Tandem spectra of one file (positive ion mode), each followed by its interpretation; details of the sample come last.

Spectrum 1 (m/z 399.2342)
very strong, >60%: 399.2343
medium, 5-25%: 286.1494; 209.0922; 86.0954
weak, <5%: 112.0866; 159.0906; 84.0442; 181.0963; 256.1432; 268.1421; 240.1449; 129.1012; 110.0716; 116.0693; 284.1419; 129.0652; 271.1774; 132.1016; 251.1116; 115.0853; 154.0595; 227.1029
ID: C17H31N6O5+; most likely C17H30N6O5 as [M+H]+. No structure assigned. Retention 1.6 min.
Fragment ions: m/z 399.2343 precursor | m/z 286.1494 C11H20N5O4+ (C6H11NO lost) | m/z 256.1432 C15H18N3O+ (C2H13N3O4 lost) | m/z 251.1116 C11H15N4O3+ (C6H16N2O2 lost) | m/z 240.1449 C10H18N5O2+ (C7H13NO3 lost) | m/z 227.1029 C10H15N2O4+ (C7H16N4O lost) | m/z 209.0922 C10H13N2O3+ (C7H18N4O2 lost) | m/z 181.0963 C9H13N2O2+ | m/z 159.0906 C10H11N2+ | m/z 154.0595 C6H8N3O2+ | m/z 132.1016 C6H14NO2+ | m/z 129.0652 C5H9N2O2+ | m/z 116.0693 C5H10NO2+ | m/z 115.0853 C5H11N2O+ | m/z 112.0866 C5H10N3+ | m/z 110.0716 C5H8N3+ | m/z 86.0954 C5H12N+ | m/z 84.0442 C4H6NO+

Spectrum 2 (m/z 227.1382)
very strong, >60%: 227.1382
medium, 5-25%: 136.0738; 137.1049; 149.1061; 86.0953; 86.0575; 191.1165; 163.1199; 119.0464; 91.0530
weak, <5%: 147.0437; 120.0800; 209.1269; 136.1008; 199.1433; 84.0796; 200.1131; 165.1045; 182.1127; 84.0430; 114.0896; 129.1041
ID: Ion formula probably C11H19N2O3+. Retention 1.7 min.

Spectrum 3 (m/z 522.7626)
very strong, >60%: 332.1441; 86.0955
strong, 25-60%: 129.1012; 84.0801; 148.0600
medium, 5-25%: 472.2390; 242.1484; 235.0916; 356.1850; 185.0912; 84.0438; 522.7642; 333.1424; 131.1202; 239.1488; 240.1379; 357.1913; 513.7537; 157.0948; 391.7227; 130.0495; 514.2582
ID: Fragments with one fitting formula: 130.0495 C5H8NO3+, 86.0955 C5H12N+, 84.0801 C5H10N+, 84.0438 C4H6NO+. No formula scored well. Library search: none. Retention 1.8 min.

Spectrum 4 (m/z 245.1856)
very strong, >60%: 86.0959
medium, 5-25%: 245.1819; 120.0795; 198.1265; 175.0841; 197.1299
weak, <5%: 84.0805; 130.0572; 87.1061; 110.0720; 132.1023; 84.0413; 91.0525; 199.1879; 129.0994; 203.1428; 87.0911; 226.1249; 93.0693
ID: C12H25N2O3+; most likely C12H24N2O3 as [M+H]+. No structure assigned. This scan alone may not settle the call. Retention 1.8 min.
Structure candidates for C12H24N2O3 [M+H]+, most likely first: Leucylleucine, CC(C)CC(N)C(=O)NC(CC(C)C)C(=O)O 0.21 | H-Leu-Ile-OH, CCC(C)C(NC(=O)C(N)CC(C)C)C(=O)O 0.07 | H-Ile-Leu-OH, CCC(C)C(N)C(=O)NC(CC(C)C)C(=O)O 0.03 | something else 0.69
Fragment ions: m/z 86.0959 C5H12N+ (C7H13NO3 lost) | m/z 84.0805 C5H10N+ (C7H15NO3 lost)

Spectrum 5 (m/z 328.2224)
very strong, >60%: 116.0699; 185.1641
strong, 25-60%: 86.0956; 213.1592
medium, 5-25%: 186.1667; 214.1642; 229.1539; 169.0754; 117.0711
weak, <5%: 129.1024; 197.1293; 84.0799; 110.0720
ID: [M+H]+ of C16H29N3O4; a weak lead is Leu-Val-Pro, CC(C)CC(N)C(=O)NC(C(=O)N1CCCC1C(=O)O)C(C)C or something close to it. Likely class: Carboxylic acids and derivatives. Retention 1.6 min.
Structure candidates for C16H29N3O4 [M+H]+, most likely first: Ile-Val-Pro, CCC(C)C(N)C(=O)NC(C(=O)N1CCCC1C(=O)O)C(C)C 0.10 | Val-Ile-Pro, CCC(C)C(NC(=O)C(N)C(C)C)C(=O)N1CCCC1C(=O)O 0.08 | Leu-Val-Pro, CC(C)CC(N)C(=O)NC(C(=O)N1CCCC1C(=O)O)C(C)C 0.06 | Val-Leu-Pro, CC(C)CC(NC(=O)C(N)C(C)C)C(=O)N1CCCC1C(=O)O 0.04 | something else 0.72
Fragment ions: m/z 229.1539 C11H21N2O3+ (C5H9NO lost) | m/z 213.1592 C11H21N2O2+ (C5H9NO2 lost) | m/z 185.1641 C10H21N2O+ (C6H9NO3 lost) | m/z 169.0754 C11H9N2+ (C5H21NO4 lost) | m/z 116.0699 C5H10NO2+ | m/z 86.0956 C5H12N+

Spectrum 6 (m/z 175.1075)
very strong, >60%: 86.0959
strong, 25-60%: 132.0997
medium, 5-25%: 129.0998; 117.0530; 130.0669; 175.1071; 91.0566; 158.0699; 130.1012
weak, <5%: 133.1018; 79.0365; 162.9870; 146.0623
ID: Ion formula probably C7H15N2O3+. May be an in-source fragment. Retention 1.7 min.
Fragment ions: m/z 175.1071 precursor | m/z 117.0530 C5H9O3+ (C2H6N2 lost) | m/z 86.0959 C5H12N+ (C2H3NO3 lost)

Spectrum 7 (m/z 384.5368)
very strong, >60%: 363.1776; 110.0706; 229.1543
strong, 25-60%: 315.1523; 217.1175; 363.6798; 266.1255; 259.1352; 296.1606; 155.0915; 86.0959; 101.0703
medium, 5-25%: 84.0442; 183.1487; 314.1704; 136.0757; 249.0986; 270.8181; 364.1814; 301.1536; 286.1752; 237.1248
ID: Fragments with one fitting formula: 136.0757 C8H10NO+, 101.0703 C4H9N2O+, 86.0959 C5H12N+, 84.0442 C4H6NO+. No formula scored well. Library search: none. Retention 1.7 min.

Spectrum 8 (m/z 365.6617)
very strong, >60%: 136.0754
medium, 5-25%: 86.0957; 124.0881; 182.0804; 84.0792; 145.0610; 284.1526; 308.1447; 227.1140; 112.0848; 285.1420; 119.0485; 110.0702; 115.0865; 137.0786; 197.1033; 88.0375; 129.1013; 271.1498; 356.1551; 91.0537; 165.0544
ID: Fragments with one fitting formula: 115.0865 C5H11N2O+, 91.0537 C7H7+, 86.0957 C5H12N+, 84.0792 C5H10N+. No formula scored well. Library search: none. Retention 1.6 min.

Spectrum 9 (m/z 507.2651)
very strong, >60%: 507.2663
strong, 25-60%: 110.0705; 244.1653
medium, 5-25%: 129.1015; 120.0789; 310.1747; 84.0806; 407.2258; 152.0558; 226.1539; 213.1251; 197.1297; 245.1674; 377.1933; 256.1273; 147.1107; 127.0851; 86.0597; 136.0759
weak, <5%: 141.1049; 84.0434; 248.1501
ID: Fragments with one fitting formula: 136.0759 C8H10NO+, 86.0597 C4H8NO+, 84.0806 C5H10N+. No formula scored well. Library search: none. Retention 1.9 min.

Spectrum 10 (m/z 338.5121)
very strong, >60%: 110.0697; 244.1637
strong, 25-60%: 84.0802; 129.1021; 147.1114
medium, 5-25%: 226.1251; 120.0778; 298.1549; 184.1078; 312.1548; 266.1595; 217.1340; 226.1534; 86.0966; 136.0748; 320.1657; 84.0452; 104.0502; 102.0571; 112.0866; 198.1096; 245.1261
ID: Fragments with one fitting formula: 104.0502 C7H6N+, 86.0966 C5H12N+, 84.0802 C5H10N+, 84.0452 C4H6NO+. No formula scored well. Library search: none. Retention 1.8 min.

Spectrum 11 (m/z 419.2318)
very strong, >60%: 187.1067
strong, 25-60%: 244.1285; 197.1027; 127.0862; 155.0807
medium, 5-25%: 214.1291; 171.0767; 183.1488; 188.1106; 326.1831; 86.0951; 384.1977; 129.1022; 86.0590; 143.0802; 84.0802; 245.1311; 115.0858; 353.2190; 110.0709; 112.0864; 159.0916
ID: Fragments with one fitting formula: 115.0858 C5H11N2O+, 86.0951 C5H12N+, 86.0590 C4H8NO+, 84.0802 C5H10N+. No formula scored well. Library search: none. Retention 1.6 min.

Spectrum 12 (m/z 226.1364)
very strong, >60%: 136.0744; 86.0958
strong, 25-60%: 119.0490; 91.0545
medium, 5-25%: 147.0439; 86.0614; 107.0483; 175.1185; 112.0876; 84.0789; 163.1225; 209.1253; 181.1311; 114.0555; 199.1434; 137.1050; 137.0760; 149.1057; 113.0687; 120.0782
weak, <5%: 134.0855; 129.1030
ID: Fragments with one fitting formula: 91.0545 C7H7+, 86.0958 C5H12N+. No formula scored well. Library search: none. Retention 1.7 min.

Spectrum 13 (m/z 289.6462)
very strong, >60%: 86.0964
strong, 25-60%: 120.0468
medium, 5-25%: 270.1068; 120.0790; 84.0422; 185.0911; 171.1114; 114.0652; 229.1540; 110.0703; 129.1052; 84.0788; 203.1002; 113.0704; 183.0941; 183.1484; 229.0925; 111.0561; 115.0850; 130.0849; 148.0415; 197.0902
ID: Fragments with one fitting formula: 86.0964 C5H12N+. No formula scored well. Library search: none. Retention 1.9 min.

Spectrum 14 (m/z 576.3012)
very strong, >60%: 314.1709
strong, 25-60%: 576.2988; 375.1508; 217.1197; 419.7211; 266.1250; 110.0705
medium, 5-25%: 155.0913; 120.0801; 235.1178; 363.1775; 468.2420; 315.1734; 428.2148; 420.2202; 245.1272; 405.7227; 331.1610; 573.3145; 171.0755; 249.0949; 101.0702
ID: Fragments with one fitting formula: 101.0702 C4H9N2O+. No formula scored well. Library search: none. Retention 1.6 min.

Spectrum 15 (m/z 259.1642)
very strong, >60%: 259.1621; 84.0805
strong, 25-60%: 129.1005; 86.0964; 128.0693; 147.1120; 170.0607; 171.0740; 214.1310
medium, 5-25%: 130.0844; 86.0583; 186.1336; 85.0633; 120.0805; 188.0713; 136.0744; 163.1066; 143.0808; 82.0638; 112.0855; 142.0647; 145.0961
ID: C12H23N2O4+; most likely C12H22N2O4 as [M+H]+. No structure assigned. This scan alone may not settle the call. Retention 1.7 min.
Structure candidates for C12H22N2O4 [M+H]+, most likely first: CC(=O)CCCC(=O)NC(CCCCN)C(=O)O (in silico) 0.11 | CCC(C)C(=O)C(=O)NC(CCCCN)C(=O)O (in silico) 0.03 | something else 0.86
Fragment ions: m/z 259.1621 precursor | m/z 163.1066 C6H15N2O3+ (C6H8O lost) | m/z 147.1120 C6H15N2O2+ (C6H8O2 lost) | m/z 145.0961 C6H13N2O2+ (C6H10O2 lost) | m/z 143.0808 C6H11N2O2+ (C6H12O2 lost) | m/z 142.0647 C10H8N+ (C2H15NO4 lost) | m/z 136.0744 C8H10NO+ (C4H13NO3 lost) | m/z 128.0693 C6H10NO2+ (C6H13NO2 lost) | m/z 86.0964 C5H12N+ (C7H11NO4 lost) | m/z 85.0633 C5H9O+ (C7H14N2O3 lost) | m/z 84.0805 C5H10N+ (C7H13NO4 lost) | m/z 82.0638 C5H8N+ (C7H15NO4 lost)

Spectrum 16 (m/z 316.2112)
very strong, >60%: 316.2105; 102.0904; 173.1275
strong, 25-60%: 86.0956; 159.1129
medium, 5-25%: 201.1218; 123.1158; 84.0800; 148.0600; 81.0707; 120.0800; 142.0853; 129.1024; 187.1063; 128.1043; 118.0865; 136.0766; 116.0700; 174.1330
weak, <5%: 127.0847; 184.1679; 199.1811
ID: Ion formula probably C16H30NO5+. Retention 1.7 min.
Structure candidates for C16H29NO5 [M+H]+, most likely first: COC(=O)CCC(=O)OCCN1C(C)(C)CC(O)CC1(C)C 0.24 | CC1(C)CC(OC(=O)CCCC(=O)O)CC(C)(C)N1CCO (in silico) 0.05 | C=C(CC(=O)OC)OOCCN1C(C)(C)CC(O)CC1(C)C 0.04 | something else 0.67
Fragment ions: m/z 316.2105 precursor | m/z 184.1679 C11H22NO+ (C5H8O4 lost) | m/z 148.0600 C5H10NO4+ (C11H20O lost) | m/z 142.0853 C7H12NO2+ (C9H18O3 lost) | m/z 123.1158 C9H15+ (C7H15NO5 lost) | m/z 118.0865 C5H12NO2+ (C11H18O3 lost) | m/z 116.0700 C5H10NO2+ | m/z 102.0904 C5H12NO+ | m/z 86.0956 C5H12N+ | m/z 84.0800 C5H10N+ | m/z 81.0707 C6H9+

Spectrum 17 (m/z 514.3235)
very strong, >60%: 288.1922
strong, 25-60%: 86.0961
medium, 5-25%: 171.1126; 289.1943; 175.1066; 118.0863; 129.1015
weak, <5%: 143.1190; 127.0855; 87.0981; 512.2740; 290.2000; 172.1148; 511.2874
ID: Fragments with one fitting formula: 118.0863 C5H12NO2+, 86.0961 C5H12N+. No formula scored well. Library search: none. Retention 1.8 min.

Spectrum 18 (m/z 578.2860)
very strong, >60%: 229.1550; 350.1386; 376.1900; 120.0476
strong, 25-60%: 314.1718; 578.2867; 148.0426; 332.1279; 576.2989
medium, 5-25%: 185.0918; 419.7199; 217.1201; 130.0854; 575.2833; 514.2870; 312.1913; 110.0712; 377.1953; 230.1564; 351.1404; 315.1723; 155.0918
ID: C24H44N5O9S+; most likely C24H43N5O9S as [M+H]+. No structure assigned. Retention 1.9 min.
Structure candidates for C24H43N5O9S [M+H]+, most likely first: CC(C)CC(NC(=O)C1CCCN1C(=O)C(CCS(C)=O)NC(=O)C(NC(=O)C(N)C(C)O)C(C)O)C(=O)O (in silico) 0.07 | CCC(C)C(NC(=O)C1CCCN1C(=O)C(CCS(C)=O)NC(=O)C(NC(=O)C(N)C(C)O)C(C)O)C(=O)O (in silico) 0.03 | something else 0.90
Fragment ions: m/z 578.2867 precursor | m/z 350.1386 C13H24N3O6S+ | m/z 312.1913 C15H26N3O4+ | m/z 229.1550 C11H21N2O3+ | m/z 185.0918 C8H13N2O3+ | m/z 155.0918 C6H11N4O+ | m/z 148.0426 C5H10NO2S+ | m/z 130.0854 C6H12NO2+ | m/z 120.0476 C4H10NOS+ | m/z 110.0712 C5H8N3+

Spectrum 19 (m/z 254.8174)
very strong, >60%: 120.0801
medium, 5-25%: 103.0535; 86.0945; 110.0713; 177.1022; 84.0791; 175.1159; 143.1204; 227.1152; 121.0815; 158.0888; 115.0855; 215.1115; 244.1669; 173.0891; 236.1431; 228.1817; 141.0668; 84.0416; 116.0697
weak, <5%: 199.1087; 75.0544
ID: No formula scored well. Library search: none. Retention 1.7 min.

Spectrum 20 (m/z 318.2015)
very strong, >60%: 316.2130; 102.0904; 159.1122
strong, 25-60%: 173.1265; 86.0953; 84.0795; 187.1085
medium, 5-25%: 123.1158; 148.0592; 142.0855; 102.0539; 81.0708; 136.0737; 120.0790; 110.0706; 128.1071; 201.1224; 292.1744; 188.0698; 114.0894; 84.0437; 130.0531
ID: C14H28N3O5+; most likely C14H27N3O5 as [M+H]+. No structure assigned. Retention 1.7 min.
Structure candidates for C14H27N3O5 [M+H]+, most likely first: Ser-Ile-Val, CCC(C)C(NC(=O)C(N)CO)C(=O)NC(C(=O)O)C(C)C 0.10 | Ser-Leu-Val, CC(C)CC(NC(=O)C(N)CO)C(=O)NC(C(=O)O)C(C)C 0.08 | something else 0.82
Fragment ions: m/z 201.1224 C9H17N2O3+ (C5H11NO2 lost) | m/z 187.1085 C11H13N3+• | m/z 173.1265 C8H17N2O2+ (C6H11NO3 lost) | m/z 159.1122 C7H15N2O2+ (C7H13NO3 lost) | m/z 148.0592 C5H10NO4+ (C9H18N2O lost) | m/z 142.0855 C7H12NO2+ (C7H16N2O3 lost) | m/z 128.1071 C7H14NO+ (C7H14N2O4 lost) | m/z 123.1158 C9H15+ (C5H13N3O5 lost) | m/z 110.0706 C5H8N3+ | m/z 102.0904 C5H12NO+ | m/z 102.0539 C4H8NO2+ | m/z 86.0953 C5H12N+ | m/z 84.0795 C5H10N+ | m/z 84.0437 C4H6NO+ | m/z 81.0708 C6H9+

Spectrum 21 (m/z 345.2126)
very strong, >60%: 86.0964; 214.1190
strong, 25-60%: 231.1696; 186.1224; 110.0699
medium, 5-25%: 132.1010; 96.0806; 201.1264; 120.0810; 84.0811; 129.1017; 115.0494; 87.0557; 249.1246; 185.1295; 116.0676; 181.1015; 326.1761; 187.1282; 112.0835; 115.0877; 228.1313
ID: Ion formula probably C15H29N4O5+. Retention 1.9 min.
Fragment ions: m/z 231.1696 C11H23N2O3+ (C4H6N2O2 lost) | m/z 186.1224 C8H16N3O2+ (C7H13NO3 lost) | m/z 132.1010 C6H14NO2+ | m/z 115.0494 C4H7N2O2+ | m/z 110.0699 C5H8N3+ | m/z 96.0806 C6H10N+ | m/z 87.0557 C3H7N2O+ | m/z 86.0964 C5H12N+ | m/z 84.0811 C5H10N+

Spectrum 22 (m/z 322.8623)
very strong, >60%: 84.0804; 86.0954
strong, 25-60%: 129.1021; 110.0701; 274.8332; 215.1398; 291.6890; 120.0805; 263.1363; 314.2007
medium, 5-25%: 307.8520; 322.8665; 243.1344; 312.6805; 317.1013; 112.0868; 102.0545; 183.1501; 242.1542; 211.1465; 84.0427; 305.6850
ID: Fragments with one fitting formula: 102.0545 C4H8NO2+, 86.0954 C5H12N+, 84.0804 C5H10N+. No formula scored well. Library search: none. Retention 1.6 min.

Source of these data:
Study organism: Homo sapiens
Mass spectrometer: maXis
Extract: SPE, 100% methanol elution
Method: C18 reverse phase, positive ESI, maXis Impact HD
Material: culture supernatant
Medium: reinforced clostridial medium
Strain: Streptococcus sobrinus W1703
Setting: aerobic
Project: HMP cultures full set
